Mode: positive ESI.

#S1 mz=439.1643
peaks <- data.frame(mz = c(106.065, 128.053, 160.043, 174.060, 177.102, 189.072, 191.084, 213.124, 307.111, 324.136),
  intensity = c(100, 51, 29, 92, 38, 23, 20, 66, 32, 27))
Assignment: C19H27N4O6S+; most likely C19H26N4O6S as [M+H]+. No structure assigned. Likely class: Carboxylic acids and derivatives. This scan alone may not settle the call. RT 110 s.
Annotated peaks: 106.065: C7H8N+ | 128.053: C6H10NS+ | 160.043: C6H10NO2S+ | 174.060: C7H12NO2S+ | 177.102: C10H13N2O+ | 191.084: C7H15N2O2S+ | 213.124: C10H17N2O3+ | 307.111: C15H19N2O3S+

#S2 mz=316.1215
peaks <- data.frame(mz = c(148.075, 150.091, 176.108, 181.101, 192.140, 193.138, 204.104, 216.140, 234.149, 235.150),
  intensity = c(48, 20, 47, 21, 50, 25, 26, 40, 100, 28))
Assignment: Unknown. RT 115 s.

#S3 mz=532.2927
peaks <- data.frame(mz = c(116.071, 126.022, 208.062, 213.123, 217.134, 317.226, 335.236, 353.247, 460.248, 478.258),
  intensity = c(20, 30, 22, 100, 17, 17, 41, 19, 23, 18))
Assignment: Ion formula probably C26H46NO8S+. RT 123 s.
Annotated peaks: 116.071: C5H10NO2+ | 126.022: C2H8NO3S+ | 208.062: C10H10NO4+ | 317.226: C24H29+ | 335.236: C24H31O+ | 353.247: C24H33O2+ | 460.248: C23H40O7S+•

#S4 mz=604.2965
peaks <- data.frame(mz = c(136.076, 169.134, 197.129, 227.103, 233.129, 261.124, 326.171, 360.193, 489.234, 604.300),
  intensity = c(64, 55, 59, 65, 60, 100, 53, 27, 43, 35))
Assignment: [M+H]+ of C29H41N5O9; probably beta-casochemotide-1, CC(C)C(NC(=O)C1CCCN1C(=O)C(N)Cc1ccc(O)cc1)C(=O)NC(CCC(=O)O)C(=O)N1CCCC1C(=O)O or a near isomer. Likely class: Polypeptides. RT 112 s.
Annotated peaks: 136.076: C8H10NO+ | 169.134: C9H17N2O+ | 197.129: C10H17N2O2+ | 227.103: C10H15N2O4+ | 233.129: C13H17N2O2+ | 261.124: C14H17N2O3+ | 326.171: C15H24N3O5+ | 360.193: C19H26N3O4+ | 489.234: C24H33N4O7+ | 604.300: C29H42N5O9+ precursor
Structure candidates for C29H41N5O9 [M+H]+, most likely first: beta-casochemotide-1, CC(C)C(NC(=O)C1CCCN1C(=O)C(N)Cc1ccc(O)cc1)C(=O)NC(CCC(=O)O)C(=O)N1CCCC1C(=O)O 0.73 | not listed 0.27

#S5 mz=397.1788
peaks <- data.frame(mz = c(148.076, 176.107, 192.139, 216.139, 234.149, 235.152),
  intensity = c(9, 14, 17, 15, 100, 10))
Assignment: Ion formula probably C19H29N2O5S+. RT 120 s.
Annotated peaks: 148.076: C9H10NO+ | 176.107: C11H14NO+ | 192.139: C12H18NO+ | 216.139: C14H18NO+ | 234.149: C14H20NO2+

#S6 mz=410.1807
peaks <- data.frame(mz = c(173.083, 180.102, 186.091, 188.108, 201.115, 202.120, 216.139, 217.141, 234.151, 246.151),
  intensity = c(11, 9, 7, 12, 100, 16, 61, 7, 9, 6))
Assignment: Ion formula probably C20H28NO8+. This scan alone may not settle the call. RT 121 s.
Annotated peaks: 173.083: C11H11NO+• | 180.102: C10H14NO2+ | 186.091: C12H12NO+ | 188.108: C12H14NO+ | 201.115: C13H15NO+• | 216.139: C14H18NO+ | 234.151: C14H20NO2+ | 246.151: C15H20NO2+

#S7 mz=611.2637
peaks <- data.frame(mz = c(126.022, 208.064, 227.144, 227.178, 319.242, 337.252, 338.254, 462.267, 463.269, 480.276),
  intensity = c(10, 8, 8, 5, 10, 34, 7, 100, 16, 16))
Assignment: C26H47N2O10S2+; most likely C26H43NO10S2 as [M+NH4]+. No structure assigned. This scan alone may not settle the call. RT 123 s.
Annotated peaks: 126.022: C2H8NO3S+ | 208.064: C7H14NO4S+ | 227.144: C16H19O+ | 227.178: C17H23+

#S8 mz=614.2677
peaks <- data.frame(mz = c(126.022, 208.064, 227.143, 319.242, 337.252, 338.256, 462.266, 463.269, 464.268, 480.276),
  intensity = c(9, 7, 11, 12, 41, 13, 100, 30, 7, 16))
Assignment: Ion formula probably C26H48NO11S2+. Another ion of the same compound would help confirm this. RT 125 s.
Annotated peaks: 126.022: C2H8NO3S+ | 208.064: C7H14NO4S+ | 227.143: C16H19O+ | 319.242: C24H31+ | 337.252: C24H33O+

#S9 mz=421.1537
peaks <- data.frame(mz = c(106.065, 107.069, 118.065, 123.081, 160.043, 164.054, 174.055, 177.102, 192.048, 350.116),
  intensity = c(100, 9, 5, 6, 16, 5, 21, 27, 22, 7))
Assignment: [M+H]+ of C19H24N4O5S; a weak lead is CC(N)C(=O)NC(C(=O)NC1C(=O)N2C1SC(C)(C)C2C(=O)O)c1ccccc1 or something close to it. Likely class: Peptidomimetics. RT 119 s.
Annotated peaks: 106.065: C7H8N+ | 118.065: C8H8N+ | 123.081: C8H11O+ | 160.043: C6H10NO2S+ | 164.054: C9H10NS+ | 174.055: C10H8NO2+ | 177.102: C10H13N2O+ | 192.048: C10H10NOS+ | 350.116: C16H20N3O4S+ (C3H5NO lost)
Structure candidates for C19H24N4O5S [M+H]+, most likely first: CC(N)C(=O)NC(C(=O)NC1C(=O)N2C1SC(C)(C)C2C(=O)O)c1ccccc1 0.61 | not listed 0.39

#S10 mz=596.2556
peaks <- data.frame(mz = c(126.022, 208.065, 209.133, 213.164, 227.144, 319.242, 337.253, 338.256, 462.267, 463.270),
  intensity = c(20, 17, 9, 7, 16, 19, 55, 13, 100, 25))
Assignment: [M+H]+ of C26H45NO10S2; a weak lead is 3-Sulfocholyltaurine, CC(CCC(=O)NCCS(=O)(=O)O)C1CCC2C3C(O)CC4CC(OS(=O)(=O)O)CCC4(C)C3CC(O)C12C or something close to it. Likely class: Steroids and steroid derivatives. RT 124 s.
Annotated peaks: 126.022: C2H8NO3S+ | 208.065: C7H14NO4S+ | 209.133: C16H17+ | 213.164: C16H21+ | 227.144: C16H19O+ | 319.242: C24H31+ | 337.253: C24H33O+
Structure candidates for C26H45NO10S2 [M+H]+, most likely first: 3-Sulfocholyltaurine, CC(CCC(=O)NCCS(=O)(=O)O)C1CCC2C3C(O)CC4CC(OS(=O)(=O)O)CCC4(C)C3CC(O)C12C 0.40 | CC(CCC(=O)NCCS(=O)(=O)O)C1CCC2C3C(OS(=O)(=O)O)CC4CC(O)CCC4(C)C3CC(O)C12C 0.13 | CC(CCC(=O)NCCS(=O)(=O)O)C1CCC2C3C(OS(=O)(=O)O)C(O)C4CC(O)CCC4(C)C3CCC12C 0.06 | not listed 0.41

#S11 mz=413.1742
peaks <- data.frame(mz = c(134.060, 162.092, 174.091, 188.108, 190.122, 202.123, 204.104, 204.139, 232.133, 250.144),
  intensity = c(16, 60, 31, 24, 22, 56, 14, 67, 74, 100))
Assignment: Ion formula probably C19H29N2O6S+. This scan alone may not settle the call. RT 118 s.
Annotated peaks: 134.060: C8H8NO+ | 162.092: C10H12NO+ | 174.091: C11H12NO+ | 188.108: C12H14NO+ | 190.122: C12H16NO+ | 202.123: C13H16NO+ | 204.139: C13H18NO+ | 232.133: C14H18NO2+ | 250.144: C14H20NO3+

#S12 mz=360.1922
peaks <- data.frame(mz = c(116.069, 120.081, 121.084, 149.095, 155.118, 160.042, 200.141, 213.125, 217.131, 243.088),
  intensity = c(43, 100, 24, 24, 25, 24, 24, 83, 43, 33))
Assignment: C19H26N3O4+; most likely C19H25N3O4 as [M+H]+. No structure assigned. This scan alone may not settle the call. RT 117 s.
Annotated peaks: 120.081: C8H10N+ | 155.118: C8H15N2O+ | 200.141: C9H18N3O2+ | 213.125: C10H17N2O3+ | 243.088: C14H13NO3+•
Structure candidates for C19H25N3O4 [M+H]+, most likely first: Phe-Pro-Pro, NC(Cc1ccccc1)C(=O)N1CCCC1C(=O)N1CCCC1C(=O)O 0.14 | not listed 0.86

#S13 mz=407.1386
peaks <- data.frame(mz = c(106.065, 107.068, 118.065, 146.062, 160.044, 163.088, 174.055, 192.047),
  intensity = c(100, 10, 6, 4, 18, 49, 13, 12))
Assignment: [M+H]+ of C18H22N4O5S; a weak lead is CNC(=O)NC(C(=O)NC1C(=O)N2C1SC(C)(C)C2C(=O)O)c1ccccc1 or something close to it. Likely class: Peptidomimetics. RT 116 s.
Annotated peaks: 106.065: C7H8N+ | 118.065: C8H8N+ | 160.044: C6H10NO2S+ | 163.088: C9H11N2O+ | 174.055: C10H8NO2+ | 192.047: C10H10NOS+
Structure candidates for C18H22N4O5S [M+H]+, most likely first: CC1(C)SC2C(NC(=O)C(NC(=O)CN)c3ccccc3)C(=O)N2C1C(=O)O 0.30 | CNC(=O)NC(C(=O)NC1C(=O)N2C1SC(C)(C)C2C(=O)O)c1ccccc1 0.11 | not listed 0.59

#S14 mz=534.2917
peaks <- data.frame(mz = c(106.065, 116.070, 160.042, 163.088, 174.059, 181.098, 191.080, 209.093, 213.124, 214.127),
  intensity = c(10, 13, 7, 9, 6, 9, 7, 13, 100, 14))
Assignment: By mass alone: 116.070 C5H10NO2+, 106.065 C7H8N+. RT 117 s.

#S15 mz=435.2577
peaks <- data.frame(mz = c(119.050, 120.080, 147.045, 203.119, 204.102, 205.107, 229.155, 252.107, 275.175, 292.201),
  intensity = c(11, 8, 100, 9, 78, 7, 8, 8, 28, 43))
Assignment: Ion formula probably C22H35N4O5+. This scan alone may not settle the call. RT 119 s.
Annotated peaks: 119.050: C8H7O+ | 120.080: C8H10N+ | 147.045: C9H7O2+ | 203.119: C12H15N2O+ | 204.102: C12H14NO2+ | 229.155: C11H21N2O3+ | 275.175: C16H23N2O2+ | 292.201: C16H26N3O2+

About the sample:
Source: Mus musculus
MS platform: impact
Run details: material: feces; genotype: ApoE knockout
Dataset: ApoE-Knockout Mice Hypoxia Antibiotics
Keywords: Fecal, Mouse, Hypoxia
